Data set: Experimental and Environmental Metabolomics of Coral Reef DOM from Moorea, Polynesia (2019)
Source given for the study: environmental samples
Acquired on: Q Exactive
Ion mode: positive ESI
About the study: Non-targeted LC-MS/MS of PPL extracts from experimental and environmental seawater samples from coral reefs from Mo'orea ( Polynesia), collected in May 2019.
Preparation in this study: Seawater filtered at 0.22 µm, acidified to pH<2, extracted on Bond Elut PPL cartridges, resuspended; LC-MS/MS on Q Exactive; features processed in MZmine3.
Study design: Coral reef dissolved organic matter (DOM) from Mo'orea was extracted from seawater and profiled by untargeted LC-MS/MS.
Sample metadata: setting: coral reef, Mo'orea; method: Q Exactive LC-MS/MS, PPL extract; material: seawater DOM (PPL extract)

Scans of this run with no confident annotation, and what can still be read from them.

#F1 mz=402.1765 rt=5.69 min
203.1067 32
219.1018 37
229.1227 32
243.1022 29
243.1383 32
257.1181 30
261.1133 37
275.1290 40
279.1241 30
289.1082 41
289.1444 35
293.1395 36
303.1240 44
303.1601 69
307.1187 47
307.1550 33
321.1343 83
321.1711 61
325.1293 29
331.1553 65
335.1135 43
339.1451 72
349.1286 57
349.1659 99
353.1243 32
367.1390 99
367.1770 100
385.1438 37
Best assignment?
Ion C18H28NO9+, likely [M+NH4]+ of C18H24O9; structure open.
Peak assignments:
203.1067 C13H15O2+
219.1018 C13H15O3+
229.1227 C15H17O2+
243.1022 C15H15O3+
243.1383 C16H19O2+
257.1181 C16H17O3+
261.1133 C15H17O4+
275.1290 C16H19O4+
289.1082 C16H17O5+
289.1444 C17H21O4+
293.1395 C16H21O5+
307.1187 C16H19O6+ (C2H9NO3 lost)
307.1550 C17H23O5+ (CH5NO4 lost)
321.1343 C17H21O6+ (CH7NO3 lost)
325.1293 C16H21O7+ (C2H7NO2 lost)
335.1135 C17H19O7+ (CH9NO2 lost)
339.1451 C17H23O7+ (CH5NO2 lost)
349.1286 C18H21O7+ (2 H2O + NH3 lost)
353.1243 C17H21O8+ (CH7NO lost)
367.1390 C18H23O8+ (H2O + NH3 lost)

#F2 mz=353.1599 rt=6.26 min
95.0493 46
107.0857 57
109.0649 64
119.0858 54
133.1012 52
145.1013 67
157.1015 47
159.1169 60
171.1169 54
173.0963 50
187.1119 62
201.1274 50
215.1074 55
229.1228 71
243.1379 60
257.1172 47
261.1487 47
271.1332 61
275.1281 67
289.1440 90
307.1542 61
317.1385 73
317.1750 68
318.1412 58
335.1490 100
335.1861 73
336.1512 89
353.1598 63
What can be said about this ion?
Ion C18H25O7+, likely [M+H]+ of C18H24O7; structure open.
Peak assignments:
95.0493 C6H7O+
107.0857 C8H11+
109.0649 C7H9O+
119.0858 C9H11+
157.1015 C12H13+
159.1169 C12H15+
171.1169 C13H15+
173.0963 C12H13O+
187.1119 C13H15O+
201.1274 C14H17O+
215.1074 C14H15O2+
229.1228 C15H17O2+
243.1379 C16H19O2+
257.1172 C16H17O3+ (C2H8O4 lost)
261.1487 C16H21O3+ (C2H4O4 lost)
271.1332 C17H19O3+ (CH6O4 lost)
275.1281 C16H19O4+ (C2H6O3 lost)
289.1440 C17H21O4+ (CH2O2 + H2O lost)
307.1542 C17H23O5+ (CH2O2 lost)
317.1385 C18H21O5+ (2 H2O lost)
335.1490 C18H23O6+ (H2O lost)
353.1598 C18H25O7+ (precursor)

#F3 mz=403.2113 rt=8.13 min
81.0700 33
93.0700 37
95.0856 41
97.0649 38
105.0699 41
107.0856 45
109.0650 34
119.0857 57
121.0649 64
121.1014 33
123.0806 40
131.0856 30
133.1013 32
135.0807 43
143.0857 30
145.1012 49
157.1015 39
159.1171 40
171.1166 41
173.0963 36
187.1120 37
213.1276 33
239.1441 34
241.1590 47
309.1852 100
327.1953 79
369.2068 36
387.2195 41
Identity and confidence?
Ion C23H31O6+, likely [M+H]+ of C23H30O6; structure open.
Possible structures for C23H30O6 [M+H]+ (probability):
Cortisone acetate, CC(=O)OCC(=O)C1(O)CCC2C3CCC4=CC(=O)CCC4(C)C3C(=O)CC21C (0.30)
CC12CCC(=O)CC1=CCC1C2C(=O)CC2(C)C1CCC21OCOC12COCO2 (0.10)
CC(=O)OCC(=O)C1(O)CCC2C3CCC4=CC(=O)CCC4(C)C34OC4CC21C (0.09)
CC12CC3OC34C(CCC3=CC(=O)CCC34C)C1CCC2C(=O)COC(=O)CO (0.07)
CC12CCC(=O)C=C1CCC1C2C(=O)CC2(C)C(C(=O)COC(=O)CO)CCC12 (in silico) (0.04)
none of these (0.40)
Peak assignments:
81.0700 C6H9+
93.0700 C7H9+
95.0856 C7H11+
97.0649 C6H9O+
105.0699 C8H9+
107.0856 C8H11+
109.0650 C7H9O+
119.0857 C9H11+
121.0649 C8H9O+
121.1014 C9H13+
123.0806 C8H11O+
131.0856 C10H11+
135.0807 C9H11O+
143.0857 C11H11+
157.1015 C12H13+
159.1171 C12H15+
171.1166 C13H15+
173.0963 C12H13O+
187.1120 C13H15O+
213.1276 C15H17O+
239.1441 C17H19O+
241.1590 C17H21O+
309.1852 C21H25O2+ (C2H6O4 lost)
327.1953 C21H27O3+ (C2H4O3 lost)

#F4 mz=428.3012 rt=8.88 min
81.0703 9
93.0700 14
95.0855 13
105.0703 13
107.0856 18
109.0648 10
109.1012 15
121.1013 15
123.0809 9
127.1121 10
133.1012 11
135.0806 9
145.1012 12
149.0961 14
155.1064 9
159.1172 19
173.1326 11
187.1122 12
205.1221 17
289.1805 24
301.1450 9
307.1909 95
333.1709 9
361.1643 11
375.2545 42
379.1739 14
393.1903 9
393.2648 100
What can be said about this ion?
Ion C23H42NO6+, likely [M+NH4]+ of C23H38O6; structure open.
Peak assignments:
81.0703 C6H9+
93.0700 C7H9+
95.0855 C7H11+
105.0703 C8H9+
107.0856 C8H11+
109.0648 C7H9O+
109.1012 C8H13+
121.1013 C9H13+
123.0809 C8H11O+
127.1121 C8H15O+
135.0806 C9H11O+
149.0961 C10H13O+
155.1064 C9H15O2+
159.1172 C12H15+
173.1326 C13H17+
187.1122 C13H15O+
205.1221 C13H17O2+
375.2545 C23H35O4+ (2 H2O + NH3 lost)
393.2648 C23H37O5+ (H2O + NH3 lost)

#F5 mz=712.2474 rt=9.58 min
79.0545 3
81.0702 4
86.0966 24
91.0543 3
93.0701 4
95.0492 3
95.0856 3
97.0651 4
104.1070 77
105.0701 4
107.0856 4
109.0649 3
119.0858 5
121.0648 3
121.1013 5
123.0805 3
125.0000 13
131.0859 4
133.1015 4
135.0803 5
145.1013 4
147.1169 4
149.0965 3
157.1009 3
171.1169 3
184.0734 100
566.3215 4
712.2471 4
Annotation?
By mass alone: 104.1070 C5H14NO+, 86.0966 C5H12N+. Commonly read as 104.1070 (choline), though other structures fit.
